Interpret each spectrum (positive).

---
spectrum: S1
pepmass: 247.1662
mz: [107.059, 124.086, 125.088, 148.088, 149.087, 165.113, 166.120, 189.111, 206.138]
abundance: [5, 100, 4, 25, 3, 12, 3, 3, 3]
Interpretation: The ion is C12H19N6+. This scan alone may not settle the call. (p = 0.96). Elutes at 12.1 min.
Peaks:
  107.059 = C6H7N2+
  124.086 = C6H10N3+
  165.113 = C8H13N4+ loss of C4H6N2

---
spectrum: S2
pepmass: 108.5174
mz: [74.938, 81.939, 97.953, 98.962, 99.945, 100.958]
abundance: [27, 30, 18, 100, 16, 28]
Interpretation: Likely inorganic or metal-containing ion. This scan alone may not settle the call. (p = 0.77). Elutes at 12.2 min.

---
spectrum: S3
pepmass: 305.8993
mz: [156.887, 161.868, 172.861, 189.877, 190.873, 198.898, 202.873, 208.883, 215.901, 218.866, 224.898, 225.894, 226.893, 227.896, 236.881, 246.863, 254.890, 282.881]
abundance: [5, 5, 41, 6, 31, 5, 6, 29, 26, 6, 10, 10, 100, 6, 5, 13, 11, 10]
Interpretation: Likely inorganic or metal-containing ion. (p = 0.80). Elutes at 12.3 min.

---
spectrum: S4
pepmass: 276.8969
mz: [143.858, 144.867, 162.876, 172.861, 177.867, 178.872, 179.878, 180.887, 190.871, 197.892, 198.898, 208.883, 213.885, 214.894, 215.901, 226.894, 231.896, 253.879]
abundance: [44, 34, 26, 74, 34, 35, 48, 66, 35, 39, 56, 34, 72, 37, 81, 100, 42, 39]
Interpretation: Likely inorganic or metal-containing ion. (p = 0.80). Elutes at 12.4 min.

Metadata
Organism: Homo sapiens
MS platform: maXis
This injection: clinical group: healthy; method: positive ESI, C18 RP-UPLC, maXis Impact, 10 uL injection; extract: methanol-water (4:1); material: breast milk
Tags: breast milk, GNPS, SEED CMI
